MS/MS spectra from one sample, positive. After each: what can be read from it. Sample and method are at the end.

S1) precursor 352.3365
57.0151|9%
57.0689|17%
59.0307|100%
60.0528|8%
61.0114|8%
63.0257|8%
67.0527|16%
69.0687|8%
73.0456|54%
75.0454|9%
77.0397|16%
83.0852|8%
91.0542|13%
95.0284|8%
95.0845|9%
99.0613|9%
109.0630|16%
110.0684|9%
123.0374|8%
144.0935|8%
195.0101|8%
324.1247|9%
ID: Low-mass fragments fit 95.0845 C7H11+, 91.0542 C7H7+, 83.0852 C6H11+, 69.0687 C5H9+, 57.0689 C4H9+. No formula scored well. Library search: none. Eluted at 1762 s.

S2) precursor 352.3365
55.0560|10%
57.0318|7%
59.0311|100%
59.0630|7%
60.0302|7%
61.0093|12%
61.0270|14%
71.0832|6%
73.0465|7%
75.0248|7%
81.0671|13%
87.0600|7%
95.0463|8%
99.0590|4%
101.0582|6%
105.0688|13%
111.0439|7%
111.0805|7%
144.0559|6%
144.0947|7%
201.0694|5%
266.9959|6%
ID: Low-mass fragments fit 111.0805 C7H11O+, 111.0439 C6H7O2+, 105.0688 C8H9+, 61.0270 C2H5O2+. No formula scored well. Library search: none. Eluted at 1765 s.

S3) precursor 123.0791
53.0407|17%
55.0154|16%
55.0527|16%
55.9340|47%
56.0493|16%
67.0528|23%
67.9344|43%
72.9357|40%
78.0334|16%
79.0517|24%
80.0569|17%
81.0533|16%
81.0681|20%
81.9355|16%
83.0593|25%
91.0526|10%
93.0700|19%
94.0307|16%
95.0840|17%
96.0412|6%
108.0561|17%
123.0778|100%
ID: Losses from the precursor: CO to 95.0840, CH4O to 91.0526, C2H2O to 81.0681. Low-mass fragments fit 95.0840 C7H11+, 93.0700 C7H9+, 83.0593 C4H7N2+, 78.0334 C5H4N+, 56.0493 C3H6N+, 55.0527 C4H7+. No formula scored well. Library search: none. Eluted at 1766 s.

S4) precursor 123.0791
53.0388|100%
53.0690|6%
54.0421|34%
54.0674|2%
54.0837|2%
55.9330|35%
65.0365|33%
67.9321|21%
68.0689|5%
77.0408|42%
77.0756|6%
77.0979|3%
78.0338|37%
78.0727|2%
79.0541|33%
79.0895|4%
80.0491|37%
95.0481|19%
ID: C8H11O+; most likely C8H10O as [M+H]+. No structure assigned. Much of the strong signal is not assigned to this ion. Eluted at 1767 s.

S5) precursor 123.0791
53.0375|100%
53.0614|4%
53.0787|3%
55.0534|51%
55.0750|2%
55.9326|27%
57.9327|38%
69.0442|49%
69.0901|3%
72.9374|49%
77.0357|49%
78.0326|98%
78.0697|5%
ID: C8H11O+; most likely C8H10O as [M+H]+. No structure assigned. Much of the strong signal is not assigned to this ion. Eluted at 1772 s.

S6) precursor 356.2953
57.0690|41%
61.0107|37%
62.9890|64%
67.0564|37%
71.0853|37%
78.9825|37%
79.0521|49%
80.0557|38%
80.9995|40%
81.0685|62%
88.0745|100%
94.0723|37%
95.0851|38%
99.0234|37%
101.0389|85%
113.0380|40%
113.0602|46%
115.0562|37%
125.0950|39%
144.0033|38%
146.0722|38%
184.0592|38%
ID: Low-mass fragments fit 113.0380 C9H5+, 95.0851 C7H11+, 88.0745 C4H10NO+, 81.0685 C6H9+, 71.0853 C5H11+, 57.0690 C4H9+. No formula scored well. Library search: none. Eluted at 1774 s.

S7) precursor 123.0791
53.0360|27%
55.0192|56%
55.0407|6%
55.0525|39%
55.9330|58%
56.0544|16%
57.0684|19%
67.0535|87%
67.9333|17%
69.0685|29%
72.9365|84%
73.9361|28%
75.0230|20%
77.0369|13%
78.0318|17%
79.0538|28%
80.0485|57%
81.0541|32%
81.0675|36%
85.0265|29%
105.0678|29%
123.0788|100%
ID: The ion is C8H11O+. Much of the strong signal is not assigned to this ion. Eluted at 1779 s.

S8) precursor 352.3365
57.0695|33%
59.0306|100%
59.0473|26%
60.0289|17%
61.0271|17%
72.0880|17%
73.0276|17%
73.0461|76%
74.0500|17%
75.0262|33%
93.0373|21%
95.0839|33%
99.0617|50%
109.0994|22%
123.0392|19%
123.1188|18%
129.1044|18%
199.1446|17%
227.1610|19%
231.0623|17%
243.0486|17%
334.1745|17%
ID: Low-mass fragments fit 73.0276 C3H5O2+, 61.0271 C2H5O2+, 57.0695 C4H9+. No formula scored well. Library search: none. Eluted at 1781 s.

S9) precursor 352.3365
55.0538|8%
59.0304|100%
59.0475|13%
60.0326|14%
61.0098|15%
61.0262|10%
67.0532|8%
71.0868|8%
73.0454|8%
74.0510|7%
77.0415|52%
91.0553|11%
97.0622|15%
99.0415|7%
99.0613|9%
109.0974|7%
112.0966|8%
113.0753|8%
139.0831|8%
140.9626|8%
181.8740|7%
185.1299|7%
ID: Low-mass fragments fit 67.0532 C5H7+, 55.0538 C4H7+. No formula scored well. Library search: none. Eluted at 1782 s.

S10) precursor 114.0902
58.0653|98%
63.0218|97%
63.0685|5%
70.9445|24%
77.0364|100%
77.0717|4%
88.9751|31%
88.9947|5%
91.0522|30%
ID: C6H12NO+; most likely C6H11NO as [M+H]+. No structure assigned. Much of the strong signal is not assigned to this ion. Eluted at 1783 s.

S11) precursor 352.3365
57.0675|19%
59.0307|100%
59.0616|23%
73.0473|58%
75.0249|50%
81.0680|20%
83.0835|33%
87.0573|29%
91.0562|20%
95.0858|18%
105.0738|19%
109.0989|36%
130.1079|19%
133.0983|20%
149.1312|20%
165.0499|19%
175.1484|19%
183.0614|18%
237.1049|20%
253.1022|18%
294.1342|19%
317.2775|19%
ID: Low-mass fragments fit 149.1312 C11H17+, 95.0858 C7H11+. No formula scored well. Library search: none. Eluted at 1786 s.

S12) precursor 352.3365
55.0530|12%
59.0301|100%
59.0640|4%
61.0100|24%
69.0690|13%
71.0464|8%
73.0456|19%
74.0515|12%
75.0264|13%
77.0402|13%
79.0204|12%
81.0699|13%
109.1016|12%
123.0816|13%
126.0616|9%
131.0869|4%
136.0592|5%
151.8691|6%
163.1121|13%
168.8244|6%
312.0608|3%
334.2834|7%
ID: Low-mass fragments fit 81.0699 C6H9+, 69.0690 C5H9+, 55.0530 C4H7+. No formula scored well. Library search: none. Eluted at 1787 s.

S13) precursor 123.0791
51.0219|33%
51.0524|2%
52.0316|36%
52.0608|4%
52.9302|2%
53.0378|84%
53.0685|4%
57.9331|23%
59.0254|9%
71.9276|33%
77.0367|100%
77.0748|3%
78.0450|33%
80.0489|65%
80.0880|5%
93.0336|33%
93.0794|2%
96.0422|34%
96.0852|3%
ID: C8H11O+; most likely C8H10O as [M+H]+. No structure assigned. Much of the strong signal is not assigned to this ion. Eluted at 1789 s.

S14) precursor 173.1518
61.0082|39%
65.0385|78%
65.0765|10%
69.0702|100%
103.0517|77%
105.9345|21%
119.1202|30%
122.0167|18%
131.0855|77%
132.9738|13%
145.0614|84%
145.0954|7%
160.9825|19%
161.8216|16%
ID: Ion formula probably C10H21O2+. Much of the strong signal is not assigned to this ion. Eluted at 1790 s.

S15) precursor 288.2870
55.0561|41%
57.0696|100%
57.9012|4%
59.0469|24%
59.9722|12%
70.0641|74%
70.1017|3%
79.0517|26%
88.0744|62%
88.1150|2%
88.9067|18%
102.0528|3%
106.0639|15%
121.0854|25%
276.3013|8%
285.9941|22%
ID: C17H38NO2+; most likely C17H37NO2 as [M+H]+. No structure assigned. Eluted at 1793 s.
Candidates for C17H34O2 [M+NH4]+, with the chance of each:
Methyl hexadecanoate, CCCCCCCCCCCCCCCC(=O)OC (16%)
FA 17:0, CCCCCCCCCCCCCCCCC(=O)O (7%)
none of these (77%)
Assigned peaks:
88.0744 C4H10NO+
70.0641 C4H8N+
57.0696 C4H9+

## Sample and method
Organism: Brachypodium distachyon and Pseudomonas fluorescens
Acquired on: 6520 Quadrupole Time-of-Flight LC/MS
Strain: Bd21 and SBW25
Material: plant growth solution
Dataset: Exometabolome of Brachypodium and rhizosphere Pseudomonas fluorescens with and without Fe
